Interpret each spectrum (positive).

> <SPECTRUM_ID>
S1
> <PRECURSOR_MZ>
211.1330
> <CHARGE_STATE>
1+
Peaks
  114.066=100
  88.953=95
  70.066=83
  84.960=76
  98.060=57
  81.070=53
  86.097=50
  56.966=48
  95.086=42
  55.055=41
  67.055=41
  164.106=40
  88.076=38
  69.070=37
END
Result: Small ions: 95.086 C7H11+, 88.076 C4H10NO+, 86.097 C5H12N+, 81.070 C6H9+, 69.070 C5H9+, 67.055 C5H7+. Possible markers: 86.097 (leucine or isoleucine immonium). Observed at 356 s.

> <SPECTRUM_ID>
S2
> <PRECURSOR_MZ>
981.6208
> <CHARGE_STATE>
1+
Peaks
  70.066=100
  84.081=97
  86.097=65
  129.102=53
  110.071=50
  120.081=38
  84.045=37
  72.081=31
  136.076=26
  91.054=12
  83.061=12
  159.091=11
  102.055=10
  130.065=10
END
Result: Small ions: 136.076 C8H10NO+, 130.065 C9H8N+, 129.102 C6H13N2O+, 120.081 C8H10N+, 110.071 C5H8N3+, 102.055 C4H8NO2+, 91.054 C7H7+, 86.097 C5H12N+, 84.081 C5H10N+, 84.045 C4H6NO+, 83.061 C4H7N2+, 72.081 C4H10N+, 70.066 C4H8N+. Possible markers: 136.076 (tyrosine immonium), 120.081 (phenylalanine immonium), 110.071 (histidine immonium). Observed at 357 s.

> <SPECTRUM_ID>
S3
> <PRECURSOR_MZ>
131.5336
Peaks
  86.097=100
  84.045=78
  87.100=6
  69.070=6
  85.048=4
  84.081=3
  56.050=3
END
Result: Unknown. Observed at 358 s.

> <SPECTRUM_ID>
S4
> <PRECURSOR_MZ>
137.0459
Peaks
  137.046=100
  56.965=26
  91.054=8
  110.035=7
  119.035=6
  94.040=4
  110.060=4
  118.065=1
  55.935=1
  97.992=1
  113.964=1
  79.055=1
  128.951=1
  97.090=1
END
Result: The ion is C5H5N4O+. Observed at 358 s.

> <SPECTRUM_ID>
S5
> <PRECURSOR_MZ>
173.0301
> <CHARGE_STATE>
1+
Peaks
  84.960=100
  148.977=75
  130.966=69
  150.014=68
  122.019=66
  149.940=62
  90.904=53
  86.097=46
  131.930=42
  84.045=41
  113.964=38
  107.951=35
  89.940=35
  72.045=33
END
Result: Reads as inorganic or metal-containing ion. (p = 0.80). Observed at 358 s.

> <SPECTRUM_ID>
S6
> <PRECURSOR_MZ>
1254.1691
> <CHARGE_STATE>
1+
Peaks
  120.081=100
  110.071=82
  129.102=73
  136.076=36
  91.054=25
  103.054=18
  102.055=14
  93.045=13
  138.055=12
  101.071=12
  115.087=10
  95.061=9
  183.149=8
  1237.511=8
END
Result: Small ions: 138.055 C7H8NO2+, 136.076 C8H10NO+, 129.102 C6H13N2O+, 120.081 C8H10N+, 115.087 C5H11N2O+, 110.071 C5H8N3+, 103.054 C8H7+, 102.055 C4H8NO2+, 101.071 C4H9N2O+, 95.061 C5H7N2+, 93.045 C5H5N2+, 91.054 C7H7+. Possible markers: 136.076 (tyrosine immonium), 120.081 (phenylalanine immonium), 110.071 (histidine immonium). Observed at 359 s.

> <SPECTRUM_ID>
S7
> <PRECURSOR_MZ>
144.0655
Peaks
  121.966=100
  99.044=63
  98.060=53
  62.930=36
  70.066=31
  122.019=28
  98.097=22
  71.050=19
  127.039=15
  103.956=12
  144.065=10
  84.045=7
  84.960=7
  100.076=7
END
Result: The ion is C6H10NO3+. Observed at 359 s.

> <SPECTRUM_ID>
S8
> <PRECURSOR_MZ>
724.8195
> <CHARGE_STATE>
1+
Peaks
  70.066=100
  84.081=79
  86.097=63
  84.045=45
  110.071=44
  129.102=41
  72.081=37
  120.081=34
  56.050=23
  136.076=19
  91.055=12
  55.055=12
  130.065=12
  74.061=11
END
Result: Small ions: 136.076 C8H10NO+, 130.065 C9H8N+, 129.102 C6H13N2O+, 120.081 C8H10N+, 110.071 C5H8N3+, 91.055 C7H7+, 86.097 C5H12N+, 84.081 C5H10N+, 84.045 C4H6NO+, 74.061 C3H8NO+, 72.081 C4H10N+, 70.066 C4H8N+. Possible markers: 136.076 (tyrosine immonium), 120.081 (phenylalanine immonium), 110.071 (histidine immonium). Observed at 359 s.

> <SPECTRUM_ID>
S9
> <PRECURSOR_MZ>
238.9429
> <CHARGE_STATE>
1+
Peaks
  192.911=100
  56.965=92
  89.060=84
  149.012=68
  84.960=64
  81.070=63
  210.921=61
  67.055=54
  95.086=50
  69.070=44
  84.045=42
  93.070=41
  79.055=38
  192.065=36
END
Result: No annotation. Observed at 360 s.

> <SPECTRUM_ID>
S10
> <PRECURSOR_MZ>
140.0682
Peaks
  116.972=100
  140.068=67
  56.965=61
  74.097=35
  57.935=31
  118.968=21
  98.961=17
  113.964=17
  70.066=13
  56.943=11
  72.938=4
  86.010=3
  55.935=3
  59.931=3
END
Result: Reads as inorganic or metal-containing ion. A better scan would help confirm this. (p = 0.78). Observed at 360 s.

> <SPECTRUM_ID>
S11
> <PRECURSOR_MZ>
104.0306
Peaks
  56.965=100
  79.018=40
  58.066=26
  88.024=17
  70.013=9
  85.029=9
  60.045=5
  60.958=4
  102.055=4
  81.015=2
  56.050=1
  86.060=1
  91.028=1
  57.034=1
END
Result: No confident match or formula. Observed at 360 s.

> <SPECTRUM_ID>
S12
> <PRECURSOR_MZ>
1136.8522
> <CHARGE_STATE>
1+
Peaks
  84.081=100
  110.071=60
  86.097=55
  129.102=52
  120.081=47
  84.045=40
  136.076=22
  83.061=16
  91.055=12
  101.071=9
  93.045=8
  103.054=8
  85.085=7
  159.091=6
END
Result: Small ions: 136.076 C8H10NO+, 129.102 C6H13N2O+, 120.081 C8H10N+, 110.071 C5H8N3+, 103.054 C8H7+, 101.071 C4H9N2O+, 93.045 C5H5N2+, 91.055 C7H7+, 86.097 C5H12N+, 84.081 C5H10N+, 84.045 C4H6NO+, 83.061 C4H7N2+. Possible markers: 136.076 (tyrosine immonium), 120.081 (phenylalanine immonium), 110.071 (histidine immonium). Observed at 361 s.

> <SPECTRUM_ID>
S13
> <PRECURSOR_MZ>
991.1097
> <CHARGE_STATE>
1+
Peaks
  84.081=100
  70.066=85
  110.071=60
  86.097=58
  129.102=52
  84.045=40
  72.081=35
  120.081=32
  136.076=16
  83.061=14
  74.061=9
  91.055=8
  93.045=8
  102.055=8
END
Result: Small ions: 136.076 C8H10NO+, 129.102 C6H13N2O+, 120.081 C8H10N+, 110.071 C5H8N3+, 102.055 C4H8NO2+, 93.045 C5H5N2+, 91.055 C7H7+, 86.097 C5H12N+, 84.081 C5H10N+, 84.045 C4H6NO+, 83.061 C4H7N2+, 74.061 C3H8NO+, 72.081 C4H10N+, 70.066 C4H8N+. Possible markers: 136.076 (tyrosine immonium), 120.081 (phenylalanine immonium), 110.071 (histidine immonium). Observed at 362 s.

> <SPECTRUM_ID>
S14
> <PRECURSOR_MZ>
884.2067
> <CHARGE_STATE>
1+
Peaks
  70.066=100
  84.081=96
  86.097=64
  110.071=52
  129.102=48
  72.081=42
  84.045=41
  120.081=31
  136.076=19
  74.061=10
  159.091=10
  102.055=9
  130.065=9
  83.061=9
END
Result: Small ions: 136.076 C8H10NO+, 130.065 C9H8N+, 129.102 C6H13N2O+, 120.081 C8H10N+, 110.071 C5H8N3+, 102.055 C4H8NO2+, 86.097 C5H12N+, 84.081 C5H10N+, 84.045 C4H6NO+, 83.061 C4H7N2+, 74.061 C3H8NO+, 72.081 C4H10N+, 70.066 C4H8N+. Possible markers: 136.076 (tyrosine immonium), 120.081 (phenylalanine immonium), 110.071 (histidine immonium). Observed at 362 s.

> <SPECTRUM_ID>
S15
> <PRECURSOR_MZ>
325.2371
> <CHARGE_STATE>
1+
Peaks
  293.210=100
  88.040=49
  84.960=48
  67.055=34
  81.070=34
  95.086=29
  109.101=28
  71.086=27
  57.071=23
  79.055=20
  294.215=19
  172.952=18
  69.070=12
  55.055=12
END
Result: The ion is C19H33O4+. Observed at 362 s.

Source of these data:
Instrument: Q Exactive Plus
Study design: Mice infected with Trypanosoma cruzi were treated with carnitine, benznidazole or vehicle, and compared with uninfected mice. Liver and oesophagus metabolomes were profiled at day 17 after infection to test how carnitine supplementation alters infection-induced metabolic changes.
Run type: pooled QC
Method: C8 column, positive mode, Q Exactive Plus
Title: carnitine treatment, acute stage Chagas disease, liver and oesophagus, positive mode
